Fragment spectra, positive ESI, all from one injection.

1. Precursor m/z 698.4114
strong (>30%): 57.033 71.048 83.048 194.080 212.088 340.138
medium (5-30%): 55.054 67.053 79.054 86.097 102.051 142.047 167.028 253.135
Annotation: By mass alone: 86.097 C5H12N+, 79.054 C6H7+, 57.033 C3H5O+, 55.054 C4H7+. Possible markers: 86.097 (leucine or isoleucine immonium). Retention 2.4 min.

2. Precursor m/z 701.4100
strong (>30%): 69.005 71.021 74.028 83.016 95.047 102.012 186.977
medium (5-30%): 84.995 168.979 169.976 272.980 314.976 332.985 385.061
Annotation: Not annotated. Retention 2.6 min.

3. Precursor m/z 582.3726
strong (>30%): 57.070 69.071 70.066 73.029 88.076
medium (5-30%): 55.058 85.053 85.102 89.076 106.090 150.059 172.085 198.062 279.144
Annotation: By mass alone: 88.076 C4H10NO+, 85.102 C6H13+, 73.029 C3H5O2+, 70.066 C4H8N+, 69.071 C5H9+, 57.070 C4H9+. Possible markers: 70.066 (proline immonium). Retention 2.7 min.

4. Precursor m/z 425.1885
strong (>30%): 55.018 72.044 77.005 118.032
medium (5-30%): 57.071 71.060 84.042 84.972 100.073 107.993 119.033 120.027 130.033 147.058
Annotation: By mass alone: 72.044 C3H6NO+, 71.060 C3H7N2+, 57.071 C4H9+, 55.018 C3H3O+. Retention 0.8 min.

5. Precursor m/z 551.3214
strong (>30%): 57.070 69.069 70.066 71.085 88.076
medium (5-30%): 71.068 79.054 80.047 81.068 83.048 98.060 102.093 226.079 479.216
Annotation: By mass alone: 102.093 C5H12NO+, 88.076 C4H10NO+, 79.054 C6H7+, 71.085 C5H11+, 70.066 C4H8N+, 69.069 C5H9+, 57.070 C4H9+. Possible markers: 70.066 (proline immonium). Retention 2.5 min.

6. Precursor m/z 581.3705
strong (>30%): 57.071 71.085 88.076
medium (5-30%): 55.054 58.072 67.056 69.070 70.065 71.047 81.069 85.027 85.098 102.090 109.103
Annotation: By mass alone: 88.076 C4H10NO+, 71.085 C5H11+, 70.065 C4H8N+, 69.070 C5H9+, 57.071 C4H9+, 55.054 C4H7+. Possible markers: 70.065 (proline immonium). Retention 2.7 min.

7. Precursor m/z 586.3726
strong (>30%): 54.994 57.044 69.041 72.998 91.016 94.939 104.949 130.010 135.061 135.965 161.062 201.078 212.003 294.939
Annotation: By mass alone: 57.044 C2H5N2+. Retention 2.2 min.

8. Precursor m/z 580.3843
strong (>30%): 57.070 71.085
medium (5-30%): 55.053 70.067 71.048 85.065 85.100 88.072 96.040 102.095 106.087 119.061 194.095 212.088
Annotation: By mass alone: 106.087 C4H12NO2+, 85.100 C6H13+, 71.085 C5H11+, 57.070 C4H9+, 55.053 C4H7+. Retention 2.7 min.

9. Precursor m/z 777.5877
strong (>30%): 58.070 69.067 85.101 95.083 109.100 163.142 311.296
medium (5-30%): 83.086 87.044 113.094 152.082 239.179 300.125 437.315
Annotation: By mass alone: 163.142 C7H19N2O2+, 87.044 C4H7O2+, 85.101 C6H13+, 83.086 C6H11+. Retention 3.4 min.

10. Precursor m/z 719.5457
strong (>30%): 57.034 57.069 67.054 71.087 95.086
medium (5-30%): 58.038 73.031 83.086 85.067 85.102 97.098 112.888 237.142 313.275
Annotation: By mass alone: 95.086 C7H11+, 85.102 C6H13+, 83.086 C6H11+, 67.054 C5H7+, 57.069 C4H9+, 57.034 C3H5O+. Retention 3.5 min.

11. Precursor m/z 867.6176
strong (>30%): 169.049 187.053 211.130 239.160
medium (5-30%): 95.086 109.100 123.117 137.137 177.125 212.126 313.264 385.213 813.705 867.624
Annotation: By mass alone: 123.117 C9H15+, 95.086 C7H11+. Retention 3.4 min.

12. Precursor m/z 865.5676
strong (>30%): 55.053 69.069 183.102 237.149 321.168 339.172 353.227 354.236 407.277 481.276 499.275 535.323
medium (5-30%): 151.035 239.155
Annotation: By mass alone: 69.069 C5H9+, 55.053 C4H7+. Retention 3.1 min.

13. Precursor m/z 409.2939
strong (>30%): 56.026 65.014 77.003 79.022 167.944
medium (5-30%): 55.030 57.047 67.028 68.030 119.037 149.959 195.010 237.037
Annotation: Composition C22H42NaO5+; not identified further. Another ion of the same compound would help confirm this. Much of the strong signal is not assigned to this ion. Retention 2.7 min.

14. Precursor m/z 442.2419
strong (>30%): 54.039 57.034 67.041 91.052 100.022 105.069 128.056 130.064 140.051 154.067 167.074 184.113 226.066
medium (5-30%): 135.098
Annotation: By mass alone: 57.034 C3H5O+. Retention 1.6 min.

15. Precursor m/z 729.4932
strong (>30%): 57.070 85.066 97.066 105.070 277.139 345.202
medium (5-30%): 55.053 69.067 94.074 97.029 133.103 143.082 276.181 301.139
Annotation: By mass alone: 105.070 C8H9+, 97.029 C5H5O2+, 57.070 C4H9+, 55.053 C4H7+. Retention 3.0 min.

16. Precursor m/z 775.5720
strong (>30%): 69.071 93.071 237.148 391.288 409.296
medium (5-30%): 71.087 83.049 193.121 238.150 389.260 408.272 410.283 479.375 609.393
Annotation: By mass alone: 93.071 C7H9+, 71.087 C5H11+, 69.071 C5H9+. Retention 3.4 min.

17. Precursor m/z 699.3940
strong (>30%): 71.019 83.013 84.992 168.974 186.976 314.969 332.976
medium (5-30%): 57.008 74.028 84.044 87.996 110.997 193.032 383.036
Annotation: By mass alone: 83.013 C4H3O2+. Retention 2.5 min.

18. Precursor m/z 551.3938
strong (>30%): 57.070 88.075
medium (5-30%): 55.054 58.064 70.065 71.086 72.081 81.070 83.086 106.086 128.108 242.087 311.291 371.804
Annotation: By mass alone: 106.086 C4H12NO2+, 88.075 C4H10NO+, 83.086 C6H11+, 72.081 C4H10N+, 71.086 C5H11+, 70.065 C4H8N+, 58.064 C3H8N+, 57.070 C4H9+, 55.054 C4H7+. Possible markers: 70.065 (proline immonium). Retention 3.0 min.

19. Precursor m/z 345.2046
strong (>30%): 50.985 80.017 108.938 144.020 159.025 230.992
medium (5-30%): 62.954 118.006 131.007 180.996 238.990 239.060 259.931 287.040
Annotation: Ion formula probably C21H29O4+. Another ion of the same compound would help confirm this. Much of the strong signal is not assigned to this ion. Retention 2.1 min.

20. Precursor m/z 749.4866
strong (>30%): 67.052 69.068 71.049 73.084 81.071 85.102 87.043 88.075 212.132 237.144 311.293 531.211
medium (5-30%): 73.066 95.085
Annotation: By mass alone: 88.075 C4H10NO+, 87.043 C4H7O2+, 85.102 C6H13+, 81.071 C6H9+. Retention 2.9 min.

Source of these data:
Source: Antarctic bacteria
Instrument: Agilent QTOF
Study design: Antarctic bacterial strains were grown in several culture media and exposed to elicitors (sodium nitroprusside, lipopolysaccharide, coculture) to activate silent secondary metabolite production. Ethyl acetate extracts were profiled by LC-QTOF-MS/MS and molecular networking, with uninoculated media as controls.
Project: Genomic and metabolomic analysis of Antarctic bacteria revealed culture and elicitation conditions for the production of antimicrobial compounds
Keywords: Metabolome, Antarctic, Bacteria
